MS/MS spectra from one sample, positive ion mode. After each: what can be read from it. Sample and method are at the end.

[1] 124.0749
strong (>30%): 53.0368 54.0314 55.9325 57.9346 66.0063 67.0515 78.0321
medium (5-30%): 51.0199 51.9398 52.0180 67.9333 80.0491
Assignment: Composition C7H10NO+; not identified further. A better scan would help confirm this. Much of the strong signal is not assigned to this ion. RT 0.7 min.

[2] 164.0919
strong (>30%): 52.0185 [C3H2N+ loss of C4H8N4] 66.0222
medium (5-30%): 53.0121 [C2HN2+ loss of C5H9N3] 53.0378 [C4H5+ loss of C3H5N5] 54.0217 55.0307 56.0131 56.0358 65.0124 [C3HN2+ loss of C4H9N3] 67.0284 68.0327 68.0486 [C4H6N+ loss of C3H4N4] 69.0441 [C3H5N2+ loss of C4H5N3] 77.0115 79.0302 [C4H3N2+ loss of C3H7N3] 80.0355 92.0229 [C4H2N3+ loss of C3H8N2] 93.0342 94.0400 [C4H4N3+ loss of C3H6N2] 95.0432 107.0333 [C4H3N4+ loss of C3H7N]
Assignment: [M+H]+ of C7H9N5, probably 6-dimethylaminopurine, CN(C)c1ncnc2nc[nH]c12. RT 0.6 min.
Ranked candidates for C7H9N5 [M+H]+: 6-dimethylaminopurine, CN(C)c1ncnc2nc[nH]c12 0.86 | not listed 0.14

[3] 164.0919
strong (>30%): 66.0209 67.0298 [C3H3N2+ loss of C4H7N3]
medium (5-30%): 52.0176 [C3H2N+ loss of C4H8N4] 53.0118 [C2HN2+ loss of C5H9N3] 54.0199 65.0125 [C3HN2+ loss of C4H9N3] 69.0460 [C3H5N2+ loss of C4H5N3] 77.0116 [C4HN2+ loss of C3H9N3] 77.0355 93.0302 94.0384 [C4H4N3+ loss of C3H6N2] 96.0546 [C4H6N3+ loss of C3H4N2] 105.9997 120.0364
Assignment: [M+H]+ of C7H9N5, probably 6-dimethylaminopurine, CN(C)c1ncnc2nc[nH]c12. RT 0.6 min.
Ranked candidates for C7H9N5 [M+H]+: 6-dimethylaminopurine, CN(C)c1ncnc2nc[nH]c12 0.84 | not listed 0.16

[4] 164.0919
strong (>30%): 51.0218 [C4H3+ loss of C3H7N5] 53.0251 54.0329 [C3H4N+ loss of C4H6N4] 55.0244 65.0152 66.0209 77.0374 79.0262 80.0471 82.0515 93.0285
medium (5-30%): 52.0196 [C3H2N+ loss of C4H8N4] 54.0160 55.9356 60.9863 67.0284 [C3H3N2+ loss of C4H7N3] 80.0337 81.0399 81.0546 103.0567 121.0415
Assignment: C7H10N5+; most likely C7H9N5 as [M+H]+. No structure assigned. RT 0.7 min.
Ranked candidates: 3,9-dimethyladenine, Cn1cnc2c(N)nc[n+](C)c21 as [M]+ 0.14 | 2-(azidomethyl)-1-cyclopropylimidazole, [N-]=[N+]=NCc1nccn1C1CC1 as [M+H]+ 0.08 | not listed 0.78

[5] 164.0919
strong (>30%): 65.0136 [C3HN2+ loss of C4H9N3] 66.0221
medium (5-30%): 52.0181 [C3H2N+ loss of C4H8N4] 53.0144 [C2HN2+ loss of C5H9N3] 53.0254 53.0385 [C4H5+ loss of C3H5N5] 54.0215 54.0346 [C3H4N+ loss of C4H6N4] 67.0291 [C3H3N2+ loss of C4H7N3] 70.0458 79.0290 [C4H3N2+ loss of C3H7N3] 80.0364 92.0259 94.0446 108.0434
weak (<5%): 77.0146 [C4HN2+ loss of C3H9N3] 94.0643
Assignment: [M+H]+ of C7H9N5, probably 6-dimethylaminopurine, CN(C)c1ncnc2nc[nH]c12. RT 0.6 min.
Ranked candidates for C7H9N5 [M+H]+: 6-dimethylaminopurine, CN(C)c1ncnc2nc[nH]c12 0.86 | not listed 0.14

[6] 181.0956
strong (>30%): 65.0382 [C5H5+ loss of C4H8N2O2] 70.0632
medium (5-30%): 53.0379 [C4H5+ loss of C5H8N2O2] 54.0351 [C3H4N+ loss of C6H9NO2] 55.0288 [C2H3N2+ loss of C7H10O2] 64.0297 68.0478 [C4H6N+ loss of C5H7NO2] 121.0730
Assignment: Composition C9H13N2O2+; not identified further. RT 0.6 min.

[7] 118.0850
strong (>30%): 52.0171 [C3H2N+ loss of C2H10O2] 58.0648 [C3H8N+ loss of C2H4O2]
medium (5-30%): 51.0221 [C4H3+ loss of CH9NO2] 53.0140 55.9338 63.0237 92.8994
weak (<5%): 65.9754
Assignment: Best ion formula, uncertain: C5H12NO2+. RT 0.7 min.

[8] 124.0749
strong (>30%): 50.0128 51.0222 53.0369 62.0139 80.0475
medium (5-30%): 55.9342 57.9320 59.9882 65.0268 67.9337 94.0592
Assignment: Composition C7H10NO+; not identified further. A better scan would help confirm this. Much of the strong signal is not assigned to this ion. RT 0.7 min.

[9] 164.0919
strong (>30%): 52.0180 [C3H2N+ loss of C4H8N4] 65.0110 66.0202 79.0293 [C4H3N2+ loss of C3H7N3] 80.0471 93.0319
medium (5-30%): 51.0248 53.0140 [C2HN2+ loss of C5H9N3] 53.0220 53.0347 54.0319 63.0213 67.0295 [C3H3N2+ loss of C4H7N3] 67.0415 69.0435 [C3H5N2+ loss of C4H5N3] 70.0627 70.9411 77.0130 [C4HN2+ loss of C3H9N3] 78.0321 [C5H4N+ loss of C2H6N4] 81.0298 91.0532 95.0540 97.9305 104.0468 119.0386 122.0530
weak (<5%): 64.0158 83.0565
Assignment: C7H10N5+; most likely C7H9N5 as [M+H]+. No structure assigned. RT 0.7 min.
Ranked candidates: 6-dimethylaminopurine, CN(C)c1ncnc2nc[nH]c12 as [M+H]+ 0.34 | 3,9-dimethyladenine, Cn1cnc2c(N)nc[n+](C)c21 as [M]+ 0.09 | not listed 0.57

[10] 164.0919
strong (>30%): 65.0138 [C3HN2+ loss of C4H9N3] 66.0197 67.0268
medium (5-30%): 52.0148 53.0119 [C2HN2+ loss of C5H9N3] 53.0244 56.0484 [C3H6N+ loss of C4H4N4] 79.0316 94.0349
weak (<5%): 80.0337 92.0208 93.0296
Assignment: [M+H]+ of C7H9N5, probably 6-dimethylaminopurine, CN(C)c1ncnc2nc[nH]c12. RT 0.7 min.
Ranked candidates for C7H9N5 [M+H]+: 6-dimethylaminopurine, CN(C)c1ncnc2nc[nH]c12 0.86 | not listed 0.14

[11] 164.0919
strong (>30%): 66.0218 67.0280
medium (5-30%): 52.0181 [C3H2N+ loss of C4H8N4] 53.0131 [C2HN2+ loss of C5H9N3] 54.0198 55.0230 55.9362 65.0132 [C3HN2+ loss of C4H9N3] 77.0115 79.0268 80.0382 93.0301 94.0426
weak (<5%): 65.0357
Assignment: [M+H]+ of C7H9N5, probably 6-dimethylaminopurine, CN(C)c1ncnc2nc[nH]c12. RT 0.6 min.
Ranked candidates for C7H9N5 [M+H]+: 6-dimethylaminopurine, CN(C)c1ncnc2nc[nH]c12 0.87 | not listed 0.13

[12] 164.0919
strong (>30%): 66.0219
medium (5-30%): 51.0112 53.0147 [C2HN2+ loss of C5H9N3] 53.0243 53.0410 54.0220 55.0289 [C2H3N2+ loss of C5H7N3] 65.0141 [C3HN2+ loss of C4H9N3] 67.0293 [C3H3N2+ loss of C4H7N3] 68.0358 77.0122 [C4HN2+ loss of C3H9N3] 92.0238 [C4H2N3+ loss of C3H8N2] 93.0294
weak (<5%): 79.0298 [C4H3N2+ loss of C3H7N3] 118.0356
Assignment: [M+H]+ of C7H9N5, probably 6-dimethylaminopurine, CN(C)c1ncnc2nc[nH]c12. RT 0.6 min.
Ranked candidates for C7H9N5 [M+H]+: 6-dimethylaminopurine, CN(C)c1ncnc2nc[nH]c12 0.86 | not listed 0.14

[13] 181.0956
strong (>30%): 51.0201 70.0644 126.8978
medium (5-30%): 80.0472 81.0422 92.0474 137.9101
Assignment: Composition C9H13N2O2+; not identified further. A better scan would help confirm this. Much of the strong signal is not assigned to this ion. RT 0.7 min.

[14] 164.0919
strong (>30%): 52.0189 [C3H2N+ loss of C4H8N4] 54.0212 66.0213
medium (5-30%): 53.0151 55.0254 56.9666 65.0124 [C3HN2+ loss of C4H9N3] 66.0440 67.0281 [C3H3N2+ loss of C4H7N3] 68.0354 78.0187 79.0285 [C4H3N2+ loss of C3H7N3] 80.0378 93.0307 94.0393 [C4H4N3+ loss of C3H6N2] 122.0537 130.0639
weak (<5%): 53.0003 53.0281
Assignment: [M+H]+ of C7H9N5, probably 6-dimethylaminopurine, CN(C)c1ncnc2nc[nH]c12. RT 0.6 min.
Ranked candidates for C7H9N5 [M+H]+: 6-dimethylaminopurine, CN(C)c1ncnc2nc[nH]c12 0.86 | not listed 0.14

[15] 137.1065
strong (>30%): 53.0387 [C4H5+ loss of C4H8N2] 54.0333 [C3H4N+ loss of C5H9N] 55.9348 81.0443 [C4H5N2+ loss of C4H8]
medium (5-30%): 51.9410 68.0517 96.0700
Assignment: C8H13N2+; most likely C8H12N2 as [M+H]+. No structure assigned. RT 0.6 min.

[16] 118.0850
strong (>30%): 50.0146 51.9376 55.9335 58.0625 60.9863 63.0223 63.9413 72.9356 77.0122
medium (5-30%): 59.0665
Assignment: Best ion formula, uncertain: C5H12NO2+. A better scan would help confirm this. Much of the strong signal is not assigned to this ion. RT 0.7 min.

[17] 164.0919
strong (>30%): 53.0249 56.9390 65.0120 [C3HN2+ loss of C4H9N3] 66.0195 67.0300 [C3H3N2+ loss of C4H7N3]
medium (5-30%): 51.0211 52.0193 [C3H2N+ loss of C4H8N4] 53.0130 [C2HN2+ loss of C5H9N3] 54.0223 68.0339 79.0312 80.0356 80.0497 [C5H6N+ loss of C2H4N4] 93.0293 119.0282 120.0426
Assignment: [M+H]+ of C7H9N5, probably 6-dimethylaminopurine, CN(C)c1ncnc2nc[nH]c12. RT 0.7 min.
Ranked candidates for C7H9N5 [M+H]+: 6-dimethylaminopurine, CN(C)c1ncnc2nc[nH]c12 0.85 | not listed 0.15

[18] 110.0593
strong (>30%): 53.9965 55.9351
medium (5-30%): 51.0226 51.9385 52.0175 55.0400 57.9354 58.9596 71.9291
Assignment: Composition C6H8NO+; not identified further. A better scan would help confirm this. Much of the strong signal is not assigned to this ion. RT 0.6 min.

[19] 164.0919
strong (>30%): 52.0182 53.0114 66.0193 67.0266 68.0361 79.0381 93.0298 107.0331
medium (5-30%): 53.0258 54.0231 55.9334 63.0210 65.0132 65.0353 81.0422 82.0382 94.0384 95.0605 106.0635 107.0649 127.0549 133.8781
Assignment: C7H10N5+; most likely C7H9N5 as [M+H]+. No structure assigned. Much of the strong signal is not assigned to this ion. RT 0.7 min.

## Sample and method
Sample origin: Antarctic bacteria
Mass spectrometer: Agilent QTOF
Medium: YES
Data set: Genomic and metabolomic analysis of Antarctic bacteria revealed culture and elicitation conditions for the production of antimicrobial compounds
